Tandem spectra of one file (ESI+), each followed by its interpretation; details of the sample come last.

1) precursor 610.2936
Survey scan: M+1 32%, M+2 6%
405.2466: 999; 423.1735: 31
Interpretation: Candidate ion formulas, none certain: C33H44N3O6S+ (91% of fragment height). It comes off at 4373 s. CE 35.

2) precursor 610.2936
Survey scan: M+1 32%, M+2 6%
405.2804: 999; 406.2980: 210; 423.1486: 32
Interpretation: Candidate ion formulas, none certain: C33H44N3O6S+ (93% of fragment height). It comes off at 4373 s. CE 35.

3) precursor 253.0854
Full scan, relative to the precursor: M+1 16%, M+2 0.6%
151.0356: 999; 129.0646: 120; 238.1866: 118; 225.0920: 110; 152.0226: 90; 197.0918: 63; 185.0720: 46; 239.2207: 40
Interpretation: Ion formula probably C16H13O3+. It comes off at 4368 s. CE 35.

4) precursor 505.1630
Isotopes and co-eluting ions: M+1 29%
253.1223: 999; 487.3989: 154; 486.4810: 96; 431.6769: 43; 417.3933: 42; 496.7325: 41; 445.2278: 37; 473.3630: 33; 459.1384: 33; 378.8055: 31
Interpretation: Candidate ion formulas, none certain: C25H30O9P+ (23% of fragment height). It comes off at 4394 s. CE 35.

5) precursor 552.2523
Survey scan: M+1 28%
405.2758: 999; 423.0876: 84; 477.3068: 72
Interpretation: Candidate ion formulas, none certain: C30H38N3O5S+ (68% of fragment height). It comes off at 4355 s. CE 35.

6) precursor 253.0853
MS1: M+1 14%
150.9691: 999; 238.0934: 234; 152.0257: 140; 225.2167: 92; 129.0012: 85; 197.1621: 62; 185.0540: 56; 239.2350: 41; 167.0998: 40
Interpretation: Candidate ion formulas, none certain: C8H17N2O5S+ (50% of fragment height). It comes off at 4372 s. CE 35.

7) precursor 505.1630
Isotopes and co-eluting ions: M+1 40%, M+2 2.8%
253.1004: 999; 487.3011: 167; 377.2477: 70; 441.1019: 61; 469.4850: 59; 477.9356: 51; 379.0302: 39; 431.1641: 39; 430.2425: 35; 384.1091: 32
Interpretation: Candidate ion formulas, none certain: C24H29N2O8S+ (41% of fragment height). It comes off at 4389 s. CE 35.

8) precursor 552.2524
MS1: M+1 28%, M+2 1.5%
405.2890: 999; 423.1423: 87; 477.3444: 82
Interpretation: Candidate ion formulas, none certain: C30H38N3O5S+ (73% of fragment height). It comes off at 4333 s. CE 35.

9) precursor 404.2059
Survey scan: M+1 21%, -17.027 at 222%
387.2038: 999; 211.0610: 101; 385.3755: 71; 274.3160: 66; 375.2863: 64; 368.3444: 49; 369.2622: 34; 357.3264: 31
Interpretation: Candidate ion formulas, none certain: C22H30NO6+ (33% of fragment height). It comes off at 4337 s. CE 35.

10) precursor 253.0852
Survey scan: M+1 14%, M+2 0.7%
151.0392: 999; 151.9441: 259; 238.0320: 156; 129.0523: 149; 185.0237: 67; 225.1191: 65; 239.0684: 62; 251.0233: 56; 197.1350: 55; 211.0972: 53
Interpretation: Candidate ion formulas, none certain: C16H13O3+ (27% of fragment height). It comes off at 4376 s. CE 35.

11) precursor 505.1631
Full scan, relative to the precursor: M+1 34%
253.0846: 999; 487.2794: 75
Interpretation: Possibly a dimer of the ion at 253.0846. Candidate ion formulas, none certain: C24H29N2O8S+ (41% of fragment height). It comes off at 4387 s. CE 35.

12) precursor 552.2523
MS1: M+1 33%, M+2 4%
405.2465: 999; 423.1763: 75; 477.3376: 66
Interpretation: Candidate ion formulas, none certain: C30H38N3O5S+ (74% of fragment height). It comes off at 4359 s. CE 35.

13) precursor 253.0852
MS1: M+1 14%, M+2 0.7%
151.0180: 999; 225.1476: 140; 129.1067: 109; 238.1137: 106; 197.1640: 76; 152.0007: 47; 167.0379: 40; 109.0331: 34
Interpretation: Candidate ion formulas, none certain: C16H13O3+ (23% of fragment height). It comes off at 4376 s. CE 35.

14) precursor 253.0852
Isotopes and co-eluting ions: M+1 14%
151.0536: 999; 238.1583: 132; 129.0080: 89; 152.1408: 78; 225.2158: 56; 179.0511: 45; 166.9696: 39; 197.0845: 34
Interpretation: Candidate ion formulas, none certain: C16H13O3+ (24% of fragment height). It comes off at 4396 s. CE 35.

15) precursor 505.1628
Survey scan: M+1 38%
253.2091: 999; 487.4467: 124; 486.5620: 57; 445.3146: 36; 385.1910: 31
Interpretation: Candidate ion formulas, none certain: C25H30O9P+ (34% of fragment height). It comes off at 4384 s. CE 35.

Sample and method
Listed for the study as a whole: Petroselinum crispum, blank sample
Instrument: LTQ-FT (Thermo Fisher Scientific)
Run details: treatment: cultivation shelf grown, 34S labeled; tissue: root; cultivar: Paramount
Data set: LC-MS analysis of parsley
